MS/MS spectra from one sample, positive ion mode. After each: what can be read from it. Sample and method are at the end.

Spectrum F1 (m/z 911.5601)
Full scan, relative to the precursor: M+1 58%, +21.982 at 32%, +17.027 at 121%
911.5537 4
651.5333 100
367.2625 12 C25H35O2+
341.3045 37 C21H41O3+
311.2361 10
293.2258 9 C22H29+
283.0190 5
269.2260 5 C20H29+
184.0730 11 C9H12O4+•
159.1168 4 C12H15+
145.1008 5 C11H13+
131.0856 6 C10H11+
109.1012 5 C8H13+
105.0701 4 C8H9+
97.1015 4
95.0858 9 C7H11+
93.0702 5 C7H9+
91.0547 6 C7H7+
85.1015 5 C6H13+
83.0859 4
81.0703 8 C6H9+
79.0547 5 C6H7+
Best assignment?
Likely the lipid PI 40:6 (C49H83O13P, [M+H]+). A better scan would help confirm this. Estimated probability 0.83. RT 9.1 min. Energy setting: 25.

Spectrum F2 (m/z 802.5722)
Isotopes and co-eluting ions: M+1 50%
536.2662 6
184.0730 100 C5H15NO4P+
86.0968 5 C5H12N+
What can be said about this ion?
Ion formula probably C47H81NO7P+. Likely class: Glycerophospholipids. Estimated probability 0.83. RT 9.1 min. Energy setting: 25.

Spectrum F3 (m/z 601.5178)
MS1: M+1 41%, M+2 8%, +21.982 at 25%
601.5182 100 C39H69O4+ (precursor)
367.2845 6 C22H39O4+
341.3049 23 C21H41O3+
313.2732 98 C19H37O3+
271.2425 7 C20H31+
239.2369 6 C16H31O+
205.1949 8 C15H25+
159.1168 5 C12H15+
135.1166 8 C10H15+
123.1168 10 C9H15+
121.1013 14 C9H13+
119.0858 6 C9H11+
109.1013 17 C8H13+
107.0858 13 C8H11+
105.0700 5 C8H9+
97.1014 9 C7H13+
95.0859 31 C7H11+
93.0703 20 C7H9+
85.1016 16 C6H13+
83.0860 14 C6H11+
81.0704 21 C6H9+
79.0547 9 C6H7+
Which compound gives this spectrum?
Ion formula probably C39H69O4+. Estimated probability 0.78. RT 9.1 min. Energy setting: 25.

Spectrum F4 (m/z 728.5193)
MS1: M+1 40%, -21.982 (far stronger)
728.5181 53 C38H76NNaO8P+ (precursor)
669.4445 50
545.4519 61
523.4712 35
184.0730 11
146.9814 100 C2H5NaO4P+
86.0968 24 C5H12N+
Which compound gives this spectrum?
C38H76NNaO8P+; most likely C38H76NO8P as [M+Na]+. No structure assigned. Likely class: Glycerophospholipids. Estimated probability 0.90. RT 9.2 min. Energy setting: 25.

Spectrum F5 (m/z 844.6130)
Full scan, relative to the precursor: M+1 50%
844.6124 27 C46H86NO12+ (precursor)
520.5078 18 C34H66NO2+
504.5129 7 C34H66NO+
502.4975 14 C34H64NO+
490.4967 4
282.2785 10 C18H36NO+
264.2679 100 C18H34N+
252.2681 10 C17H34N+
184.0730 5
Which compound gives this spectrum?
Likely the lipid Hex2Cer 34:1;O2 (C46H87NO13, [M+H-H2O]+). Estimated probability 0.77. RT 9.2 min. Energy setting: 25.

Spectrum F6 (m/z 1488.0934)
1488.0992 4 C82H157N2O16P2+ (precursor)
782.5677 13
706.5369 12
184.0728 100 C5H15NO4P+
86.0968 4
What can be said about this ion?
Ion formula probably C82H157N2O16P2+. RT 9.2 min. Energy setting: 25.

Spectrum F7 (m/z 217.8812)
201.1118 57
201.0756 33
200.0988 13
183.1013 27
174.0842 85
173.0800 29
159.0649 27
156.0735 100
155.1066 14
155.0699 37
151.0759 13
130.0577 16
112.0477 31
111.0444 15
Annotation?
No formula scored well. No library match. RT 9.3 min. Energy setting: 25.

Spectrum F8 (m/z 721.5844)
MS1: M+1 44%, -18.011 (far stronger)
721.5822 3 C39H82N2O7P+ (precursor)
184.0729 100 C5H15NO4P+
Annotation?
C39H82N2O7P+; most likely C39H81N2O7P as [M+H]+. No structure assigned. Estimated probability 0.74. RT 9.3 min. Energy setting: 25.

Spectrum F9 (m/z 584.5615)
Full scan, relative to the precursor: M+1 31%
584.5599 100 C36H74NO4+ (precursor)
522.5234 3 C34H68NO2+ (loss of C2H6O2)
328.3203 9 C20H42NO2+
318.2973 1
311.2937 13
300.2891 15 C18H38NO2+
283.2626 7 C18H35O2+
Best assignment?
Ion formula probably C36H74NO4+. Estimated probability 0.73. RT 9.3 min. Energy setting: 25.

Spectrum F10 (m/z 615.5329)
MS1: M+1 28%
615.5332 100 C40H71O4+ (precursor)
393.3000 5 C24H41O4+
339.2888 57 C21H39O3+
265.2519 8 C18H33O+
259.2410 4
161.1322 5 C12H17+
149.1323 5 C11H17+
135.1167 11 C10H15+
133.1011 4 C10H13+
123.1168 9 C9H15+
121.1011 13 C9H13+
111.1170 7 C8H15+
109.1013 18 C8H13+
107.0857 8 C8H11+
97.1015 12 C7H13+
97.0650 6 C6H9O+
95.0858 30 C7H11+
93.0702 9 C7H9+
85.1016 5 C6H13+
83.0860 14 C6H11+
81.0703 24 C6H9+
79.0547 5 C6H7+
What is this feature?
C40H71O4+; most likely C40H72O5 as [M+H-H2O]+. No structure assigned. Estimated probability 0.86. RT 9.3 min. Energy setting: 25.

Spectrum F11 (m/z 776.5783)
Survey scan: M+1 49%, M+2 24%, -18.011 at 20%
776.5781 6 C42H83NO9P+ (precursor)
184.0729 100 C5H15NO4P+
86.0968 3
Identity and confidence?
C42H83NO9P+; most likely C42H82NO9P as [M+H]+. No structure assigned. Likely class: Glycerophospholipids. Estimated probability 0.85. RT 9.3 min. Energy setting: 25.

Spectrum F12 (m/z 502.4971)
502.4974 51 C34H64NO+ (precursor)
280.2632 5 C18H34NO+
264.2680 100 C18H34N+
Which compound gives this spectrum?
Likely the lipid Cer 34:1;O2 (C34H67NO3, [M+H-2H2O]+). Estimated probability 0.83. RT 9.3 min. Energy setting: 25.

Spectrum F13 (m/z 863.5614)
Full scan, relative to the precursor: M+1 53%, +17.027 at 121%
845.6180 4
678.5537 11
603.5338 100 C39H71O4+
521.5112 15
520.5078 5
503.4995 4
339.2889 7 C21H39O3+
265.2765 14
265.2473 3
264.2682 25
184.0730 4
135.1164 4 C10H15+
121.1012 5 C9H13+
109.1014 5 C8H13+
97.1015 5 C7H13+
95.0859 8 C7H11+
83.0859 6 C6H11+
81.0703 6 C6H9+
What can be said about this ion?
C45H84O13P+; most likely C45H83O13P as [M+H]+. No structure assigned. Estimated probability 0.80. RT 9.3 min. Energy setting: 25.

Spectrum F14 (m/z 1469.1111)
1469.1143 6 C80H160NO17P2+ (precursor)
736.5646 6
735.5620 9
734.5591 10
733.5559 6
187.0809 3
186.0775 18
185.0765 26
184.0730 100 C5H15NO4P+
86.0968 4
What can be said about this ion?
Ion formula probably C80H160NO17P2+. Estimated probability 0.50. RT 9.3 min. Energy setting: 25.

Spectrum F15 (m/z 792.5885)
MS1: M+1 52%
792.5890 5 C46H83NO7P+ (precursor)
184.0730 100 C5H15NO4P+
86.0968 4
Best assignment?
Likely the lipid PC O-38:6 (C46H82NO7P, [M+H]+). Estimated probability 0.87. RT 9.4 min. Energy setting: 25.

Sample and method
Source: Homo sapiens
Acquired on: ABI Sciex 6600 TripleTOF
Study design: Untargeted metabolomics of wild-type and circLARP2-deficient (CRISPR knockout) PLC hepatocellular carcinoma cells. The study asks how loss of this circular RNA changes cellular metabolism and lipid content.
Sample: strain: PLC/PRF/5 (PLC) hepatocellular carcinoma cell line; genotype: circLARP2 knockout; material: Cultured cells; chromatography: HILIC; ACQUITY UPLC BEH Amide (100 x 2.1mm,1.7um)
Title: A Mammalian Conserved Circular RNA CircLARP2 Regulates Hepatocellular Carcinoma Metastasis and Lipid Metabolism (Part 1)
